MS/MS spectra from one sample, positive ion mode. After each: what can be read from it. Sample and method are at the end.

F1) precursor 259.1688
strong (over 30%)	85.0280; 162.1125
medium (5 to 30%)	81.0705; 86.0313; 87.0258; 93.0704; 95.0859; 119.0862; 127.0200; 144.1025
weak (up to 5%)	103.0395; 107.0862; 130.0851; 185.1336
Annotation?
Fragments with one fitting formula: 95.0859 C7H11+, 85.0280 C4H5O2+. RT 295 s.

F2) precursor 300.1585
strong (over 30%)	141.0696 [C11H9+ loss of C7H13NO3]; 169.0647 [C12H9O+ loss of C6H13NO2]; 243.1488
medium (5 to 30%)	112.0754 [C6H10NO+ loss of C12H12O2]; 124.0729; 166.0859 [C9H12NO2+ loss of C9H10O]; 173.0592 [C11H9O2+ loss of C7H13NO]; 187.0749 [C12H11O2+ loss of C6H11NO]; 197.0601 [C13H9O2+ loss of C5H13NO]; 215.0698 [C13H11O3+ loss of C5H11N]; 215.1173; 215.1529; 228.1244; 230.1409
Best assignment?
Ion formula probably C18H22NO3+. RT 286 s.

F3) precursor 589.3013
strong (over 30%)	180.1018 [C10H14NO2+]; 299.1393 [C17H19N2O3+]
medium (5 to 30%)	300.1420; 301.1553 [C20H19N3+•]; 303.1692 [C17H23N2O3+]; 464.2170 [C26H30N3O5+ loss of C7H11NO]
weak (up to 5%)	124.0744; 181.1056; 271.1458; 297.1250; 302.1546; 304.1812; 343.1674; 465.2239
What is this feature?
Tentatively C=CC1=C(C)C(Cc2[nH]c(Cc3[nH]c(C=C4NC(=O)C(C)=C4CC)c(C)c3CCC(=O)O)c(CCC(=O)O)c2C)NC1=O or a related isomer (C33H40N4O6, [M+H]+). RT 387 s.

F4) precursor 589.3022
strong (over 30%)	180.1019 [C10H14NO2+]; 299.1383 [C17H19N2O3+]; 301.1545 [C17H21N2O3+]
medium (5 to 30%)	181.1049; 297.1212; 300.1416; 302.1573; 303.1708; 304.1761; 464.2160 [C26H30N3O5+ loss of C7H11NO]; 466.2328 [C26H32N3O5+ loss of C7H9NO]
weak (up to 5%)	124.0754; 273.1549; 465.2191
What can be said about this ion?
Tentatively C=CC1=C(C)C(Cc2[nH]c(Cc3[nH]c(C=C4NC(=O)C(C)=C4CC)c(C)c3CCC(=O)O)c(CCC(=O)O)c2C)NC1=O or a related isomer (C33H40N4O6, [M+H]+). Class: Tetrapyrroles and derivatives. RT 402 s.

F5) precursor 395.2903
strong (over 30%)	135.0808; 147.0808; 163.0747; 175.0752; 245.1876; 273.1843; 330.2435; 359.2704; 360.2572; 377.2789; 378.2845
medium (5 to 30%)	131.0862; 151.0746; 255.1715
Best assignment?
Ion formula probably C22H39N2O4+. A better scan would help confirm this. RT 279 s.

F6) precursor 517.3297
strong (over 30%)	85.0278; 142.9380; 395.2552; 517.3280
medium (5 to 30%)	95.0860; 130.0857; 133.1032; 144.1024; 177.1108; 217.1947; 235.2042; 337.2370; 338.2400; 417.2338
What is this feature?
Fragments with one fitting formula: 130.0857 C6H12NO2+, 85.0278 C4H5O2+. RT 298 s.

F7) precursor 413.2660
strong (over 30%)	413.2642 [C24H38NaO4+ precursor]
medium (5 to 30%)	95.0838; 109.0990; 121.1009 [C9H13+]; 135.1171 [C10H15+]; 145.1018; 147.1153; 149.1308; 161.1310 [C12H17+]; 337.2475; 355.2638; 356.2701 [C24H36O2+•]; 357.2784; 411.2232
Annotation?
The ion is C24H38NaO4+. Class: Steroids and steroid derivatives. RT 330 s.

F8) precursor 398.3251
strong (over 30%)	85.0282 [C4H5O2+]; 398.3234 [C23H44NO4+ precursor]
medium (5 to 30%)	81.0687 [C6H9+]; 135.1146; 144.1011 [C7H14NO2+]; 145.1013 [C11H13+]; 147.1163 [C11H15+]; 161.1322 [C12H17+]; 171.1154 [C13H15+]; 199.1493; 215.1794 [C16H23+ loss of C7H21NO4]; 255.2096; 339.2568; 383.3268
Which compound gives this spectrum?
Ion formula probably C23H44NO4+. RT 374 s.

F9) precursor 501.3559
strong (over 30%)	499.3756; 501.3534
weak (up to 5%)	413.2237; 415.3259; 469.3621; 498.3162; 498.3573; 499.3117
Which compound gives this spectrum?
Ion formula probably C29H50NaO5+. Another ion of the same compound would help confirm this. RT 399 s.

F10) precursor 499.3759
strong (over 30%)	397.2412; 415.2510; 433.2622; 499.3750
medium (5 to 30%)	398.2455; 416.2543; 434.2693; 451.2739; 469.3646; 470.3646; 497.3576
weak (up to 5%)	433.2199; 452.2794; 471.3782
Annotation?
Ion formula probably C30H52NaO4+. A better scan would help confirm this. Much of the strong signal is not assigned to this ion. RT 408 s.

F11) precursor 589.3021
strong (over 30%)	180.1015 [C10H14NO2+]; 299.1388 [C17H19N2O3+]; 301.1545 [C17H21N2O3+]; 303.1693 [C17H23N2O3+]
medium (5 to 30%)	181.1065; 300.1410; 302.1584; 304.1745; 464.2169 [C26H30N3O5+ loss of C7H11NO]; 466.2334 [C26H32N3O5+ loss of C7H9NO]
weak (up to 5%)	271.1436; 297.1223; 465.2229; 467.2360
What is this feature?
Tentatively C=CC1=C(C)C(Cc2[nH]c(Cc3[nH]c(C=C4NC(=O)C(C)=C4CC)c(C)c3CCC(=O)O)c(CCC(=O)O)c2C)NC1=O or a related isomer (C33H40N4O6, [M+H]+). RT 389 s.

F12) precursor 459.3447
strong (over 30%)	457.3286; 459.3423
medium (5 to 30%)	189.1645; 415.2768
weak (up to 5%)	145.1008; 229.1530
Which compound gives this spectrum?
Ion formula probably C27H48NaO4+. RT 360 s.

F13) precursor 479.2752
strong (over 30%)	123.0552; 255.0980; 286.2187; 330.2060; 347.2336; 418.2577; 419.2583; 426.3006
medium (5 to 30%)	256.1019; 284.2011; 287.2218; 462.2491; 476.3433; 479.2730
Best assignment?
Ion formula probably C25H39N2O7+. RT 293 s.

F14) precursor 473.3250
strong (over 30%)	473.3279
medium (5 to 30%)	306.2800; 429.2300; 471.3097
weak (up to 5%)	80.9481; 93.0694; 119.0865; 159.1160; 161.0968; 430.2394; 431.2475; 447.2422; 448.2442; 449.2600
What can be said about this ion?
Fragments with one fitting formula: 159.1160 C12H15+, 93.0694 C7H9+. RT 359 s.

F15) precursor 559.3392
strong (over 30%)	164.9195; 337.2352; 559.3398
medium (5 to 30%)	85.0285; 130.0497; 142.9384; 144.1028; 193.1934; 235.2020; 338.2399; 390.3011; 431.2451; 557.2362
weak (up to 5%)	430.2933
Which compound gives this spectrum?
Fragments with one fitting formula: 130.0497 C5H8NO3+, 85.0285 C4H5O2+. RT 337 s.

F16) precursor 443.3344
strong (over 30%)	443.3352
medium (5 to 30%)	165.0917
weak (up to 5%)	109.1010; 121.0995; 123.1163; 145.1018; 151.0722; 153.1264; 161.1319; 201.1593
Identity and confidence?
Fragments with one fitting formula: 161.1319 C12H17+, 123.1163 C9H15+, 109.1010 C8H13+. RT 379 s.

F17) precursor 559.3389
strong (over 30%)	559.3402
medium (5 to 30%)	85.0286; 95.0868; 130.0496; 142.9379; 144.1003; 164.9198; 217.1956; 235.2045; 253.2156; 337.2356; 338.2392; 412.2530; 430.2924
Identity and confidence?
Fragments with one fitting formula: 130.0496 C5H8NO3+, 85.0286 C4H5O2+. RT 335 s.

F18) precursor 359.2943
strong (over 30%)	95.0853 [C7H11+]; 107.0857 [C8H11+]; 109.1003 [C8H13+]; 121.1011 [C9H13+]; 135.1167 [C10H15+]; 147.1165 [C11H15+]; 149.1319 [C11H17+]; 163.1472 [C12H19+ loss of C12H20O2]; 359.2924 [C24H39O2+ precursor]
medium (5 to 30%)	81.0692 [C6H9+]; 93.0689 [C7H9+]; 133.1004 [C10H13+]; 175.1481 [C13H19+ loss of C11H20O2]; 195.1371 [C12H19O2+ loss of C12H20]
Best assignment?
Tentatively Lithocholic acid, CC(CCC(=O)O)C1CCC2C3CCC4CC(O)CCC4(C)C3CCC12C (C24H40O3, [M+H-H2O]+). RT 406 s.
Possible structures for C24H40O3 [M+H-H2O]+ (probability): Lithocholic acid, CC(CCC(=O)O)C1CCC2C3CCC4CC(O)CCC4(C)C3CCC12C: 0.60 | CC(CCC(=O)O)C1CCC2C3CCC4CCCC(O)C4(C)C3CCC12C: 0.04 | 7alpha-Hydroxy-5beta-cholan-24-oic Acid, CC(CCC(=O)O)C1CCC2C3C(O)CC4CCCCC4(C)C3CCC12C: 0.03 | something else: 0.33

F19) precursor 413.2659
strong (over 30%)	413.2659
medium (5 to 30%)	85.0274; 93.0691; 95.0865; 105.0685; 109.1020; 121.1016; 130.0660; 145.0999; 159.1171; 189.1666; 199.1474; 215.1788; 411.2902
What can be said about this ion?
Ion formula probably C24H38NaO4+. RT 323 s.

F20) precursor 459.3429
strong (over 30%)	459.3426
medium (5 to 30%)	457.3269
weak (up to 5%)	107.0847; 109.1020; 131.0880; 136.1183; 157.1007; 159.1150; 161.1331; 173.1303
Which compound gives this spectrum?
Ion formula probably C27H48NaO4+. Another ion of the same compound would help confirm this. RT 367 s.

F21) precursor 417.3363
strong (over 30%)	137.0591 [C8H9O2+]
medium (5 to 30%)	138.0631; 151.0743 [C9H11O2+]; 163.0742 [C10H11O2+]; 177.0884; 189.0903 [C12H13O2+]; 203.1067 [C13H15O2+]; 207.1010 [C12H15O3+]; 217.1186; 321.2084; 339.2204; 417.3367 [C27H45O3+ precursor]
weak (up to 5%)	191.1095; 205.1257
Identity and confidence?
The ion is C27H45O3+. A better scan would help confirm this. RT 423 s.

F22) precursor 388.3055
strong (over 30%)	85.0287 [C4H5O2+]; 388.3048 [C21H42NO5+ precursor]
medium (5 to 30%)	91.0532 [C7H7+]; 95.0839; 133.1016 [C10H13+]; 135.1171 [C10H15+]; 145.1004 [C11H13+]; 147.1152; 149.1326 [C11H17+]; 159.1170 [C12H15+]; 161.1317 [C12H17+]; 199.1469 [C15H19+ loss of C6H23NO5]; 353.2501; 355.2645
What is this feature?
Ion formula probably C21H42NO5+. RT 327 s.

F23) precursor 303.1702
strong (over 30%)	243.1490 [C15H19N2O+ loss of C2H4O2]
medium (5 to 30%)	124.0755 [C7H10NO+ loss of C10H13NO2]; 148.0753 [C9H10NO+ loss of C8H13NO2]; 166.0854 [C9H12NO2+ loss of C8H11NO]; 214.1106; 215.1177 [C13H15N2O+ loss of C4H8O2]; 215.1536 [C14H19N2+ loss of C3H4O3]; 226.1225 [C15H16NO+ loss of C2H7NO2]; 227.1184; 228.1246 [C14H16N2O+•]; 229.1322 [C14H17N2O+ loss of C3H6O2]; 230.1409 [C14H18N2O+•]; 244.1525; 303.1690 [C17H23N2O3+ precursor]
What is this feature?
Tentatively CCC1=C(C)C(=O)NC1=Cc1[nH]c(C)c(CCC(=O)O)c1C or a related isomer (C17H22N2O3, [M+H]+). RT 284 s.
Possible structures for C17H22N2O3 [M+H]+ (probability): CCC1=C(C)C(=O)NC1=Cc1[nH]c(C)c(CCC(=O)O)c1C: 0.10 | CCC1=C(CC)C(=Cc2[nH]cc(CCC(=O)O)c2C)NC1=O: 0.04 | CCC1=C(C)C(=O)NC1=Cc1cc(C)c(CCCC(=O)O)[nH]1: 0.03 | something else: 0.83

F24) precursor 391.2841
strong (over 30%)	353.2482; 355.2629 [C24H35O2+ loss of 2 H2O]
medium (5 to 30%)	119.0849 [C9H11+]; 133.1018 [C10H13+]; 145.1002 [C11H13+]; 147.1170 [C11H15+]; 159.1164 [C12H15+]; 161.1314 [C12H17+]; 173.1323 [C13H17+]; 199.1476 [C15H19+ loss of C9H20O4]; 213.1630 [C16H21+ loss of C8H18O4]; 227.1437; 337.2538; 356.2654
Identity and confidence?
Tentatively cholic acid, CC(CCC(=O)O)C1CCC2C3C(O)CC4CC(O)CCC4(C)C3CC(O)C12C or a related isomer (C24H40O5, [M+H-H2O]+). Class: Steroids and steroid derivatives. RT 275 s.

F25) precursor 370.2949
strong (over 30%)	85.0280 [C4H5O2+]; 355.2625; 370.2944 [C21H40NO4+ precursor]
medium (5 to 30%)	95.0856 [C7H11+]; 121.1007 [C9H13+]; 133.1001 [C10H13+]; 135.1174 [C10H15+]; 144.0998; 145.0992; 147.1161 [C11H15+]; 159.1156 [C12H15+]; 161.1309; 199.1496; 368.2757
Best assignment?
The ion is C21H40NO4+. A better scan would help confirm this. RT 340 s.

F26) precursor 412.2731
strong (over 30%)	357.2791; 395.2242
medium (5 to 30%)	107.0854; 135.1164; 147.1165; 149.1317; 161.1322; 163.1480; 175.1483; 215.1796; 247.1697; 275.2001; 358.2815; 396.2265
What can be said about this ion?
Fragments with one fitting formula: 163.1480 C12H19+, 161.1322 C12H17+, 149.1317 C11H17+, 147.1165 C11H15+, 135.1164 C10H15+, 107.0854 C8H11+. RT 352 s.

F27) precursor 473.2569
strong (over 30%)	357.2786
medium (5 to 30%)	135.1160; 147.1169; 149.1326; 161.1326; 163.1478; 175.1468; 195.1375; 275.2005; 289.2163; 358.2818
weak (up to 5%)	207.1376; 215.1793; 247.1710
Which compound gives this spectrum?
The ion is C24H41O7S+. Much of the strong signal is not assigned to this ion. RT 302 s.

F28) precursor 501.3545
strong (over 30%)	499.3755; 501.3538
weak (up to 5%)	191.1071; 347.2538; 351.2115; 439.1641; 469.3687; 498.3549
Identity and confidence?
The ion is C29H50NaO5+. Another ion of the same compound would help confirm this. RT 395 s.

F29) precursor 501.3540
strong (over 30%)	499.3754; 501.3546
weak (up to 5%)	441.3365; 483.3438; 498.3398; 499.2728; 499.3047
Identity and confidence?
The ion is C29H50NaO5+. Another ion of the same compound would help confirm this. RT 400 s.

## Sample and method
Organism or sample type: Homo sapiens
Acquired on: maXis
Preparation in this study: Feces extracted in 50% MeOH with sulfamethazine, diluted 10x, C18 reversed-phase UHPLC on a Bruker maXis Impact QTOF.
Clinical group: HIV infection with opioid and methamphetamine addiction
Extract: 50% methanol
Material: feces
Treatment: with buffer
Method: C18 RP-UHPLC, Bruker maXis Impact
Title: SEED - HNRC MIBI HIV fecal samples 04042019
Keywords: CMI, SEED, HIV, fecal, Human
Repository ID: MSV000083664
